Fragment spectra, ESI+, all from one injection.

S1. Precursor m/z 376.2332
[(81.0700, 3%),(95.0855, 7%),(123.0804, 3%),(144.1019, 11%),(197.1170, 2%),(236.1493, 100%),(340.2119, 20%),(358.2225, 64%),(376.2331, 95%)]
A weak lead: LDGTS 8:1;O, C18H33NO7, [M+H]+. RT 3.6 min.
Peaks:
  376.2331 C18H34NO7+ precursor
  358.2225 C18H32NO6+ loss of H2O
  340.2119 C18H30NO5+ loss of 2 H2O
  236.1493 C10H22NO5+
  144.1019 C7H14NO2+
  95.0855 C7H11+

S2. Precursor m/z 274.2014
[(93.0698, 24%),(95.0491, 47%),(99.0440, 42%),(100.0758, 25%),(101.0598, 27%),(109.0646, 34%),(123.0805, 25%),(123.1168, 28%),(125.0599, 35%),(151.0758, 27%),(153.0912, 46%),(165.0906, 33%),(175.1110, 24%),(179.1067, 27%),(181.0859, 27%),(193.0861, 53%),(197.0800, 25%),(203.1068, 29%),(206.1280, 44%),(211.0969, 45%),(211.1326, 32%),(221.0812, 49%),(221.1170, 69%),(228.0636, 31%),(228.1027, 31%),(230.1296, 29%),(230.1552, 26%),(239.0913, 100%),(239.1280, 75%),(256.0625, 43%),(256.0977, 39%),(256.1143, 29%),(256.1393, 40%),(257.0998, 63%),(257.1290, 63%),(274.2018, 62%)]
Best ion formula, uncertain: C14H28NO4+. A better scan would help confirm this. RT 3.7 min.

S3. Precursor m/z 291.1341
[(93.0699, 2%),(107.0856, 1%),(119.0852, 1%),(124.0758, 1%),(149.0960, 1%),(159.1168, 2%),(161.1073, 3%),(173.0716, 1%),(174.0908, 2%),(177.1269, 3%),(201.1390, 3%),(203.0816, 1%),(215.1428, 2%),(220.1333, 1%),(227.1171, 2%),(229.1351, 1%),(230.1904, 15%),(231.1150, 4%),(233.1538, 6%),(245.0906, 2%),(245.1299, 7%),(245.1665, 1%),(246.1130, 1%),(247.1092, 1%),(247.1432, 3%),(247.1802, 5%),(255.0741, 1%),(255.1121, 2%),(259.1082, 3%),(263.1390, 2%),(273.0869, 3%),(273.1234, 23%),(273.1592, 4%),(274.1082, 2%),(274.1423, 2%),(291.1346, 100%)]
Ion formula C15H19N2O4+; adduct and structure open. RT 3.8 min.

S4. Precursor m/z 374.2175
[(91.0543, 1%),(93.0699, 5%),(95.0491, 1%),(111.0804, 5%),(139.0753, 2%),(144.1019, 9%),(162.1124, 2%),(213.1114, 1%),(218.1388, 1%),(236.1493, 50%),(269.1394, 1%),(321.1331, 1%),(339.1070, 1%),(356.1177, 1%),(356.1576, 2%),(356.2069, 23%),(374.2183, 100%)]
A weak lead: LDGTS 8:2;O, C18H31NO7, [M+H]+. RT 3.8 min.
Peaks:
  374.2183 C18H32NO7+ precursor
  356.2069 C18H30NO6+ loss of H2O
  236.1493 C10H22NO5+
  144.1019 C7H14NO2+
  139.0753 C8H11O2+
  111.0804 C7H11O+
  93.0699 C7H9+

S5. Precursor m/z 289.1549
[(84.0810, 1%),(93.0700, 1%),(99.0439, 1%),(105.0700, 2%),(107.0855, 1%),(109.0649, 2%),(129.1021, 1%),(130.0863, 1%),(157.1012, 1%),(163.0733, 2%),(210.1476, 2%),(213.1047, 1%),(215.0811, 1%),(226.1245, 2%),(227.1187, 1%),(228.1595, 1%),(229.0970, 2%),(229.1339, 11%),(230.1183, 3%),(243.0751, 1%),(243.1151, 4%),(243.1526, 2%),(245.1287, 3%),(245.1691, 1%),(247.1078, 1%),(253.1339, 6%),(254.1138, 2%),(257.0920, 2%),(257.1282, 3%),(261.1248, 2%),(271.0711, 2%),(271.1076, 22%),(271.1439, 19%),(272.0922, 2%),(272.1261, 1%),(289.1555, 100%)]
Best ion formula, uncertain: C16H21N2O3+. RT 4.0 min.
Peaks:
  289.1555 C16H21N2O3+ precursor
  271.1439 C16H19N2O2+ loss of H2O
  257.1282 C15H17N2O2+ loss of CH4O
  253.1339 C16H17N2O+ loss of 2 H2O
  247.1078 C13H15N2O3+ loss of C3H6
  245.1287 C14H17N2O2+ loss of C2H4O
  230.1183 C14H16NO2+ loss of C2H5NO
  229.1339 C14H17N2O+ loss of C2H4O2
  229.0970 C13H13N2O2+ loss of C3H8O
  227.1187 C14H15N2O+ loss of C2H6O2
  215.0811 C12H11N2O2+ loss of C4H10O
  157.1012 C12H13+
  130.0863 C6H12NO2+
  129.1021 C6H13N2O+
  109.0649 C7H9O+
  107.0855 C8H11+
  105.0700 C8H9+
  99.0439 C5H7O2+
  93.0700 C7H9+
  84.0810 C5H10N+

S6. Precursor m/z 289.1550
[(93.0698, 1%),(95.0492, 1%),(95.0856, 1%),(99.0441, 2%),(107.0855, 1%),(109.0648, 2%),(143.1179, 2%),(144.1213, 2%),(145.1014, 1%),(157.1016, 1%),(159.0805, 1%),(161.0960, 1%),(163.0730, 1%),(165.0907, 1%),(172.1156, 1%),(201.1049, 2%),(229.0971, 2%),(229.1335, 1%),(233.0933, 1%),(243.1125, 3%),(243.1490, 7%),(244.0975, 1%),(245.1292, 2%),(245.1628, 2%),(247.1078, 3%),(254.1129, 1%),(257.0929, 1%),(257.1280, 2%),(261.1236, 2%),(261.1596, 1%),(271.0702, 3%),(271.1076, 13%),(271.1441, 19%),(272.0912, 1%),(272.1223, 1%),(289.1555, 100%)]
Best ion formula, uncertain: C16H21N2O3+. RT 4.1 min.
Peaks:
  289.1555 C16H21N2O3+ precursor
  271.1441 C16H19N2O2+ loss of H2O
  261.1596 C15H21N2O2+ loss of CO
  261.1236 C14H17N2O3+ loss of C2H4
  257.1280 C15H17N2O2+ loss of CH4O
  247.1078 C13H15N2O3+ loss of C3H6
  245.1292 C14H17N2O2+ loss of C2H4O
  244.0975 C14H14NO3+ loss of C2H7N
  243.1490 C15H19N2O+ loss of CH2O2
  243.1125 C14H15N2O2+ loss of C2H6O
  229.1335 C14H17N2O+ loss of C2H4O2
  229.0971 C13H13N2O2+ loss of C3H8O
  165.0907 C10H13O2+
  161.0960 C11H13O+
  159.0805 C11H11O+
  157.1016 C12H13+
  145.1014 C11H13+
  143.1179 C7H15N2O+
  109.0648 C7H9O+
  107.0855 C8H11+
  99.0441 C5H7O2+
  95.0856 C7H11+
  95.0492 C6H7O+
  93.0698 C7H9+

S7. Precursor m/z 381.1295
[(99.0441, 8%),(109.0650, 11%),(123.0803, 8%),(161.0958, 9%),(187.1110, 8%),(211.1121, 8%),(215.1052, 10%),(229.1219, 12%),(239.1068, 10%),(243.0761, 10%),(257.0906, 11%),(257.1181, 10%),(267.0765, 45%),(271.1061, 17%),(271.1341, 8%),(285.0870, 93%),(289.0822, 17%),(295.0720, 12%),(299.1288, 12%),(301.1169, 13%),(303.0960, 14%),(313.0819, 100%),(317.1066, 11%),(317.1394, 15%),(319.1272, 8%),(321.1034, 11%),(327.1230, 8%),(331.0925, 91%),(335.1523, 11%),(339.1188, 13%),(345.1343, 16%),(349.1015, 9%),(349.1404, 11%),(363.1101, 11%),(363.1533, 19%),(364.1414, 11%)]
Likely formula C17H20N2O8 ([M+H]+, ion C17H21N2O8+). RT 4.2 min.
Peaks:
  339.1188 C15H19N2O7+ loss of C2H2O
  331.0925 C16H15N2O6+ loss of CH6O2
  313.0819 C16H13N2O5+ loss of CH8O3
  295.0720 C16H11N2O4+ loss of CH10O4
  289.0822 C14H13N2O5+ loss of C3H8O3
  285.0870 C15H13N2O4+ loss of C2H8O4
  267.0765 C15H11N2O3+
  257.1181 C16H17O3+
  243.0761 C13H11N2O3+
  239.1068 C16H15O2+
  229.1219 C15H17O2+
  211.1121 C15H15O+
  187.1110 C13H15O+
  161.0958 C11H13O+
  123.0803 C8H11O+
  109.0650 C7H9O+
  99.0441 C5H7O2+

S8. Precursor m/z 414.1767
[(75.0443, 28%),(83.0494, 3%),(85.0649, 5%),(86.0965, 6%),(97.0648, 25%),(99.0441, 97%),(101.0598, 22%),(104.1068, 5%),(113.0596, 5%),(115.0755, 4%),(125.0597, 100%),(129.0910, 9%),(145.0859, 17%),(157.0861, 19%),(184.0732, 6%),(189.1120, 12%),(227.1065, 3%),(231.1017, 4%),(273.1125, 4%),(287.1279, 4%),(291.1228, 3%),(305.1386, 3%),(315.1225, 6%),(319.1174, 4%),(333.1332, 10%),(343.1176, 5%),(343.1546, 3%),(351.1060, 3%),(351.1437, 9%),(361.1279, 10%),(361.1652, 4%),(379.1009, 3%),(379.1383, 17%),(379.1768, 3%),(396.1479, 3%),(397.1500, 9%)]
Likely formula C19H24O9 ([M+NH4]+, ion C19H28NO9+). A better scan would help confirm this. RT 4.2 min.
Peaks:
  397.1500 C19H25O9+ loss of NH3
  379.1383 C19H23O8+ loss of H2O + NH3
  361.1279 C19H21O7+ loss of 2 H2O + NH3
  351.1437 C18H23O7+ loss of CH5NO2
  343.1176 C19H19O6+ loss of H9NO3
  333.1332 C18H21O6+ loss of CH7NO3
  315.1225 C18H19O5+ loss of CH9NO4
  287.1279 C17H19O4+
  189.1120 C9H17O4+
  157.0861 C8H13O3+
  145.0859 C7H13O3+
  129.0910 C7H13O2+
  125.0597 C7H9O2+
  115.0755 C6H11O2+
  113.0596 C6H9O2+
  101.0598 C5H9O2+
  99.0441 C5H7O2+
  97.0648 C6H9O+
  85.0649 C5H9O+
  75.0443 C3H7O2+

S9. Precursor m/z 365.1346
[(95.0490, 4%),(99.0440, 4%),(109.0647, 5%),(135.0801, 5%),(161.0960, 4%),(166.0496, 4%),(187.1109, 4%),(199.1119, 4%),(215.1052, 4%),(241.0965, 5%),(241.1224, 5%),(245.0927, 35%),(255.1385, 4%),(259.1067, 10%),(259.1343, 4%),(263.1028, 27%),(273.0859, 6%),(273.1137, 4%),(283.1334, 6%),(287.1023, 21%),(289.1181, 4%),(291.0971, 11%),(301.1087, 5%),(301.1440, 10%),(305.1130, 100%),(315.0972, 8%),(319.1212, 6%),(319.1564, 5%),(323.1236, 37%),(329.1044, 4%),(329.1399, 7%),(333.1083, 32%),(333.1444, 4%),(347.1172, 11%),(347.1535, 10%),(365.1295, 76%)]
Neutral losses: CH4O to 333.1083, C2H2O to 323.1236, C2H4O2 to 305.1130. RT 4.4 min.

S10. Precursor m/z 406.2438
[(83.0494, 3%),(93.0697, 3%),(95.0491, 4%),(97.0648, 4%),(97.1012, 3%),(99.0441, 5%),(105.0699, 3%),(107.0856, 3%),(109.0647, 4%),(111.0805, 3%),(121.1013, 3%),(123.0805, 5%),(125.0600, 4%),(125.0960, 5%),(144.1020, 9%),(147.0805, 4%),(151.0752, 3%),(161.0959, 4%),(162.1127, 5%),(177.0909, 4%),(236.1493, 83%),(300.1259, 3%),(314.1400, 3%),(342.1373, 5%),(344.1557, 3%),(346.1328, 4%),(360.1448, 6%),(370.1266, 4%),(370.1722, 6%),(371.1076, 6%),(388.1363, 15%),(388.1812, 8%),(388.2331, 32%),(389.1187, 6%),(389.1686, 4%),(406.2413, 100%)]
Best ion formula, uncertain: C19H36NO8+. RT 4.4 min.
Peaks:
  406.2413 C19H36NO8+ precursor
  388.2331 C19H34NO7+ loss of H2O
  236.1493 C10H22NO5+
  177.0909 C11H13O2+
  162.1127 C7H16NO3+
  161.0959 C11H13O+
  147.0805 C10H11O+
  144.1020 C7H14NO2+
  125.0960 C8H13O+
  125.0600 C7H9O2+
  123.0805 C8H11O+
  109.0647 C7H9O+
  99.0441 C5H7O2+
  97.0648 C6H9O+
  95.0491 C6H7O+

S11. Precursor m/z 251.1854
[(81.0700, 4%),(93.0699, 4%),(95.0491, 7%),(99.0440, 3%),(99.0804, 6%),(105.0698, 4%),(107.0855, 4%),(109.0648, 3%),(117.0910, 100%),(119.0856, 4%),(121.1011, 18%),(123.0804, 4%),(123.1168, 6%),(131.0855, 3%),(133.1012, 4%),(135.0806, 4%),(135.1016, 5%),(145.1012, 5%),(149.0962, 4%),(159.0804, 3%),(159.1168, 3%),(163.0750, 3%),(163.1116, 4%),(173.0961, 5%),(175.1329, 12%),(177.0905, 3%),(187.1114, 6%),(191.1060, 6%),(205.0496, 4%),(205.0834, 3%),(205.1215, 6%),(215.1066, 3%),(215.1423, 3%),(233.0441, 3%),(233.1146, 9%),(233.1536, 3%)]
Fragments with one fitting formula: 117.0910 C6H13O2+. Tentative formulas, best first: C12H27O5+, score 0.46. RT 4.6 min.

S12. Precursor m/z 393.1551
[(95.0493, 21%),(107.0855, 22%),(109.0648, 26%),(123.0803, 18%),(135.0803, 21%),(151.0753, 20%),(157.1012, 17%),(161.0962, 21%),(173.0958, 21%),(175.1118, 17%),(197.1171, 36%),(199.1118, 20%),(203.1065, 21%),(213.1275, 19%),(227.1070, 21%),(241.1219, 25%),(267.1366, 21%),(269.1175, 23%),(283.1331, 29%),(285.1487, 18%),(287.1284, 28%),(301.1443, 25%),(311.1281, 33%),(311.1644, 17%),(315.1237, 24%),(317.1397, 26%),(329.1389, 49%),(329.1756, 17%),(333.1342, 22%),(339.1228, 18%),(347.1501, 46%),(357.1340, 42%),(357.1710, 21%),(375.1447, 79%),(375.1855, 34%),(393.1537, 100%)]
Likely formula C20H24O8 ([M+H]+, ion C20H25O8+). RT 5.0 min.
Peaks:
  393.1537 C20H25O8+ precursor
  375.1447 C20H23O7+ loss of H2O
  357.1340 C20H21O6+ loss of 2 H2O
  339.1228 C20H19O5+ loss of 3 H2O
  333.1342 C18H21O6+ loss of C2H4O2
  329.1389 C19H21O5+ loss of CH2O2 + H2O
  311.1281 C19H19O4+ loss of CH6O4
  301.1443 C18H21O4+ loss of C2H4O4
  287.1284 C17H19O4+
  285.1487 C18H21O3+
  283.1331 C18H19O3+
  269.1175 C17H17O3+
  241.1219 C16H17O2+
  227.1070 C15H15O2+
  213.1275 C15H17O+
  203.1065 C13H15O2+
  199.1118 C14H15O+
  197.1171 C11H17O3+
  175.1118 C12H15O+
  173.0958 C12H13O+
  161.0962 C11H13O+
  157.1012 C12H13+
  151.0753 C9H11O2+
  135.0803 C9H11O+
  123.0803 C8H11O+
  109.0648 C7H9O+
  107.0855 C8H11+
  95.0493 C6H7O+

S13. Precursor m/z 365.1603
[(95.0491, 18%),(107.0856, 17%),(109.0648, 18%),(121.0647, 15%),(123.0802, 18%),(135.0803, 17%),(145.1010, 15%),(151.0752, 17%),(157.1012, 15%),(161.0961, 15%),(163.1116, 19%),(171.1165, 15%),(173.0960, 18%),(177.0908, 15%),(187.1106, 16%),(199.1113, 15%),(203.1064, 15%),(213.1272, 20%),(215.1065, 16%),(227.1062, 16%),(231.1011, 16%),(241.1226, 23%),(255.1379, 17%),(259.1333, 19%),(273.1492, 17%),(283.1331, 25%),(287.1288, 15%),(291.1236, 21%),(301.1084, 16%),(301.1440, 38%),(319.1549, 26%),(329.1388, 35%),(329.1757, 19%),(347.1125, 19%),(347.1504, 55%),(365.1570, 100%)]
Best ion formula, uncertain: C19H25O7+. RT 5.0 min.
Peaks:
  365.1570 C19H25O7+ precursor
  329.1388 C19H21O5+ loss of 2 H2O
  301.1440 C18H21O4+ loss of CH2O2 + H2O
  283.1331 C18H19O3+ loss of CH6O4
  273.1492 C17H21O3+ loss of C2H4O4
  259.1333 C16H19O3+
  255.1379 C17H19O2+
  241.1226 C16H17O2+
  231.1011 C14H15O3+
  227.1062 C15H15O2+
  215.1065 C14H15O2+
  213.1272 C15H17O+
  203.1064 C13H15O2+
  199.1113 C14H15O+
  177.0908 C11H13O2+
  173.0960 C12H13O+
  171.1165 C13H15+
  163.1116 C11H15O+
  161.0961 C11H13O+
  157.1012 C12H13+
  151.0752 C9H11O2+
  145.1010 C11H13+
  135.0803 C9H11O+
  123.0802 C8H11O+
  121.0647 C8H9O+
  109.0648 C7H9O+
  107.0856 C8H11+
  95.0491 C6H7O+

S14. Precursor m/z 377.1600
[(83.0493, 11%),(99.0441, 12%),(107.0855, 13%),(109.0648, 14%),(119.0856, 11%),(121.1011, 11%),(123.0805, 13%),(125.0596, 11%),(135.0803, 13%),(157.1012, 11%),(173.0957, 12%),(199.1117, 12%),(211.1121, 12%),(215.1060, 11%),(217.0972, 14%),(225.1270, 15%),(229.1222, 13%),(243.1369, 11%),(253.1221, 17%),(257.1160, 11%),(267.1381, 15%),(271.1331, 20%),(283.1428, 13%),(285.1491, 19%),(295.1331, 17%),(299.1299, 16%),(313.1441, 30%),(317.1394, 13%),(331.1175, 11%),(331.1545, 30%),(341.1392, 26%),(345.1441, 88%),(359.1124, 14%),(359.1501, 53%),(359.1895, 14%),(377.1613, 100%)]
Likely formula C20H24O7 ([M+H]+, ion C20H25O7+). RT 5.3 min.
Peaks:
  377.1613 C20H25O7+ precursor
  341.1392 C20H21O5+ loss of 2 H2O
  331.1545 C19H23O5+ loss of CH2O2
  331.1175 C18H19O6+ loss of C2H6O
  313.1441 C19H21O4+ loss of CH2O2 + H2O
  295.1331 C19H19O3+ loss of CH6O4
  285.1491 C18H21O3+ loss of C2H4O4
  271.1331 C17H19O3+
  267.1381 C18H19O2+
  253.1221 C17H17O2+
  243.1369 C16H19O2+
  229.1222 C15H17O2+
  225.1270 C16H17O+
  215.1060 C14H15O2+
  211.1121 C15H15O+
  199.1117 C14H15O+
  173.0957 C12H13O+
  157.1012 C12H13+
  135.0803 C9H11O+
  125.0596 C7H9O2+
  123.0805 C8H11O+
  119.0856 C9H11+
  109.0648 C7H9O+
  107.0855 C8H11+
  99.0441 C5H7O2+
  83.0493 C5H7O+

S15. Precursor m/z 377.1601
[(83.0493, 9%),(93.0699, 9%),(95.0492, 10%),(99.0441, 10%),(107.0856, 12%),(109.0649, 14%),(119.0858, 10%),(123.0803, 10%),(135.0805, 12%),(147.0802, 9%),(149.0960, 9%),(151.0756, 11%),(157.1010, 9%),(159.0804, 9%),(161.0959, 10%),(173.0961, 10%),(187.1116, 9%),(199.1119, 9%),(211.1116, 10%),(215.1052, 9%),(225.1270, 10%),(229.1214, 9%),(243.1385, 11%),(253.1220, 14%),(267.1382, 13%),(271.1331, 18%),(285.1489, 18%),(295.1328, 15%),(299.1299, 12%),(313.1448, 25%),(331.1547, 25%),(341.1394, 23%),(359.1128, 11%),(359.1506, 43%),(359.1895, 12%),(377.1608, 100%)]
Likely formula C20H24O7 ([M+H]+, ion C20H25O7+). A better scan would help confirm this. RT 5.4 min.
Ranked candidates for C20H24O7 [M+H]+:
  Ailanthone, C=C1C(O)C2(O)OCC34C(CC5C(C)=CC(=O)C(O)C5(C)C23)OC(=O)CC14, p=0.17
  Shinjudilactone, CC1=CC(=O)C(O)C2(C)C1CC1OC(=O)CC3C(C)C4(O)C(=O)OCC13C42, p=0.03
  something else, p=0.80
Peaks:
  377.1608 C20H25O7+ precursor
  331.1547 C19H23O5+ loss of CH2O2
  295.1328 C19H19O3+ loss of CH6O4
  285.1489 C18H21O3+ loss of C2H4O4
  271.1331 C17H19O3+
  267.1382 C18H19O2+
  253.1220 C17H17O2+
  243.1385 C16H19O2+
  229.1214 C15H17O2+
  225.1270 C16H17O+
  211.1116 C15H15O+
  199.1119 C14H15O+
  187.1116 C13H15O+
  173.0961 C12H13O+
  161.0959 C11H13O+
  159.0804 C11H11O+
  157.1010 C12H13+
  151.0756 C9H11O2+
  149.0960 C10H13O+
  147.0802 C10H11O+
  135.0805 C9H11O+
  123.0803 C8H11O+
  119.0858 C9H11+
  109.0649 C7H9O+
  107.0856 C8H11+
  99.0441 C5H7O2+
  95.0492 C6H7O+
  93.0699 C7H9+
  83.0493 C5H7O+

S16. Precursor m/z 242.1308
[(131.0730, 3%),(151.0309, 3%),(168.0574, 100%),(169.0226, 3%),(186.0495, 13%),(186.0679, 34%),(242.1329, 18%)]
Tentatively threo-Dihydrobupropion, CC(NC(C)(C)C)C(O)c1cccc(Cl)c1 (C13H20ClNO, [M+H]+). RT 5.5 min.
Ranked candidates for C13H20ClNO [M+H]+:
  threo-Dihydrobupropion, CC(NC(C)(C)C)C(O)c1cccc(Cl)c1, p=0.69
  something else, p=0.31
Peaks:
  242.1329 C13H21ClNO+ precursor
  186.0679 C9H13ClNO+ loss of C4H8
  168.0574 C9H11ClN+ loss of C4H10O

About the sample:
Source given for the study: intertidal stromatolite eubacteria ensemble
Mass spectrometer: Q Exactive
Preparation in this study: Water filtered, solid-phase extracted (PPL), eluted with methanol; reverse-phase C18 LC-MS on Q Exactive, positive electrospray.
Site: S3
Extract: methanol (100%)
Setting: stromatolite barrage pool
Method: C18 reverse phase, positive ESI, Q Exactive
Material: pool water (dissolved organic matter)
Project: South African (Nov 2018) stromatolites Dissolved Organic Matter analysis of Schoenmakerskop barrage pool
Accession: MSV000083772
